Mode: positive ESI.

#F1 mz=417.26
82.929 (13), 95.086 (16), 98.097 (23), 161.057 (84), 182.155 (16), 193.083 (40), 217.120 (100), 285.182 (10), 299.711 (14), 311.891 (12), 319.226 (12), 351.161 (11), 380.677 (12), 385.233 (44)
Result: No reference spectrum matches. No formula scored well. Small ions: 98.097 C6H12N+, 95.086 C7H11+. It comes off at 5.7 min.

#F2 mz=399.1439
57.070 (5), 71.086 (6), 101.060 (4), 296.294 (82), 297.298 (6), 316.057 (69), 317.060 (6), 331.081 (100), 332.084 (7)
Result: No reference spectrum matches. No formula scored well. Small ions: 71.086 C5H11+, 57.070 C4H9+. It comes off at 5.8 min.

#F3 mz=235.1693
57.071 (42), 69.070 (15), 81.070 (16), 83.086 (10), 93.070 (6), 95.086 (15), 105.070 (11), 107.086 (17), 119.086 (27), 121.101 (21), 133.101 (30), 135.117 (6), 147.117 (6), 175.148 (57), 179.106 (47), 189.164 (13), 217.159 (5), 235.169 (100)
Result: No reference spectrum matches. No formula scored well. Small ions: 147.117 C11H15+, 135.117 C10H15+, 121.101 C9H13+, 119.086 C9H11+, 107.086 C8H11+, 105.070 C8H9+, 95.086 C7H11+, 93.070 C7H9+, 83.086 C6H11+, 81.070 C6H9+, 69.070 C5H9+. It comes off at 5.8 min.

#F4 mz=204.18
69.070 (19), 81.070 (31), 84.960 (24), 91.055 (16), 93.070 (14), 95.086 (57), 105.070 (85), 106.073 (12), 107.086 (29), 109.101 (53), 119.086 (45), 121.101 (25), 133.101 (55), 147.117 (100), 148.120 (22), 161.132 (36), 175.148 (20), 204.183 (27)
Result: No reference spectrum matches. No formula scored well. It comes off at 5.8 min.

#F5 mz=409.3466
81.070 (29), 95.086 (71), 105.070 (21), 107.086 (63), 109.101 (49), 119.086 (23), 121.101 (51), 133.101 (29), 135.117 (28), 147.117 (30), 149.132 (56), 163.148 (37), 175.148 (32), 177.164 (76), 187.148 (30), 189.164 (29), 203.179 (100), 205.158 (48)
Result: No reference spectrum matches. No formula scored well. Small ions: 149.132 C11H17+, 147.117 C11H15+, 135.117 C10H15+, 133.101 C10H13+, 121.101 C9H13+, 119.086 C9H11+, 109.101 C8H13+, 107.086 C8H11+, 105.070 C8H9+, 95.086 C7H11+, 81.070 C6H9+. It comes off at 5.8 min.

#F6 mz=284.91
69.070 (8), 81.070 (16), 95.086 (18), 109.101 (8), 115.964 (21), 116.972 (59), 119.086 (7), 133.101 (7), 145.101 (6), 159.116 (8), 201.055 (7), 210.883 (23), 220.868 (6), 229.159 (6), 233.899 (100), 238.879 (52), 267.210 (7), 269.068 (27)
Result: Reads as inorganic or metal-containing ion. Estimated probability 0.80. It comes off at 5.9 min.

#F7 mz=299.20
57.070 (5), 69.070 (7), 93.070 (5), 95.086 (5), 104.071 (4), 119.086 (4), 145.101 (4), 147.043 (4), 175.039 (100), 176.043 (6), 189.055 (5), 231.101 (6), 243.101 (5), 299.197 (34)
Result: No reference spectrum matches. No formula scored well. Small ions: 95.086 C7H11+, 69.070 C5H9+. It comes off at 5.9 min.

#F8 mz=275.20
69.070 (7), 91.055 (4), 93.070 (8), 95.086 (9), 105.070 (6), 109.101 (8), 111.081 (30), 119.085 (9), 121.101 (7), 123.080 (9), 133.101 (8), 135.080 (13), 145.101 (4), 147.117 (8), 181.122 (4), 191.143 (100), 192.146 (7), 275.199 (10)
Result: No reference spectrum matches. No formula scored well. Small ions: 147.117 C11H15+, 133.101 C10H13+, 123.080 C8H11O+, 121.101 C9H13+, 119.085 C9H11+, 111.081 C7H11O+, 109.101 C8H13+, 105.070 C8H9+, 95.086 C7H11+, 93.070 C7H9+, 69.070 C5H9+. It comes off at 5.9 min.

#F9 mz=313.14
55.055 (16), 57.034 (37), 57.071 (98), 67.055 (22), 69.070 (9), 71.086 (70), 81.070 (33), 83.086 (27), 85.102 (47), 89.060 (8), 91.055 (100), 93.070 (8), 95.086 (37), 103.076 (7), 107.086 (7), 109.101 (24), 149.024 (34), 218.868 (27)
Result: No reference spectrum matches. No formula scored well. Small ions: 109.101 C8H13+, 107.086 C8H11+, 95.086 C7H11+, 93.070 C7H9+, 91.055 C7H7+, 89.060 C4H9O2+, 85.102 C6H13+, 83.086 C6H11+, 81.070 C6H9+, 71.086 C5H11+, 69.070 C5H9+, 67.055 C5H7+. It comes off at 6.0 min.

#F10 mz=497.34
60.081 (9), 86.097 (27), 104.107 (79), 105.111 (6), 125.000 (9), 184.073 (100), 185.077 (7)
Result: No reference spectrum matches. No formula scored well. Small ions: 104.107 C5H14NO+, 86.097 C5H12N+. It comes off at 6.0 min.

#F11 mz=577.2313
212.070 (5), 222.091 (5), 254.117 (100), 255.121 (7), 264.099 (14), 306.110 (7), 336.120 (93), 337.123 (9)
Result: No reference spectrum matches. No formula scored well. It comes off at 6.0 min.

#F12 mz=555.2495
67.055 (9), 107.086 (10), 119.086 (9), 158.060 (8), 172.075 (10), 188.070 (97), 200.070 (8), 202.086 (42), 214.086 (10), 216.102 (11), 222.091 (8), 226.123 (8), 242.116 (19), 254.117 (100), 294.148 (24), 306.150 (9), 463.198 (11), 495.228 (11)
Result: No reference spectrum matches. No formula scored well. Small ions: 172.075 C11H10NO+, 119.086 C9H11+, 107.086 C8H11+, 67.055 C5H7+. It comes off at 6.1 min.

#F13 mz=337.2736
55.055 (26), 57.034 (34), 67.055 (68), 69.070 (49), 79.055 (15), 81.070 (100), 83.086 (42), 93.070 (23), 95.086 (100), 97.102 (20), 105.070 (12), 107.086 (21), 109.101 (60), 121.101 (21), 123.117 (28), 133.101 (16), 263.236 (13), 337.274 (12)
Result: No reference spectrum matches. No formula scored well. Small ions: 133.101 C10H13+, 123.117 C9H15+, 121.101 C9H13+, 109.101 C8H13+, 107.086 C8H11+, 105.070 C8H9+, 97.102 C7H13+, 95.086 C7H11+, 93.070 C7H9+, 83.086 C6H11+, 81.070 C6H9+, 79.055 C6H7+, 69.070 C5H9+. It comes off at 6.2 min.

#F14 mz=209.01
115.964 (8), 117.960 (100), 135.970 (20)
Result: Reads as inorganic or metal-containing ion. Estimated probability 0.80. It comes off at 6.2 min.

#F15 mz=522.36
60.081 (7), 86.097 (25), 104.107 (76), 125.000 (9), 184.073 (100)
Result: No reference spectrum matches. No formula scored well. Small ions: 104.107 C5H14NO+, 86.097 C5H12N+. It comes off at 6.2 min.

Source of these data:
Organism: Euphorbiaceae
MS platform: Q-Exactive Plus
Preparation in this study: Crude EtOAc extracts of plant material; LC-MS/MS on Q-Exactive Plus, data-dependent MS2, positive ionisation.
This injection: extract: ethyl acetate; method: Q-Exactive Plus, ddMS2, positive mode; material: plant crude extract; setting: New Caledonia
Title: New Caledonian Euphorbiaceae part2
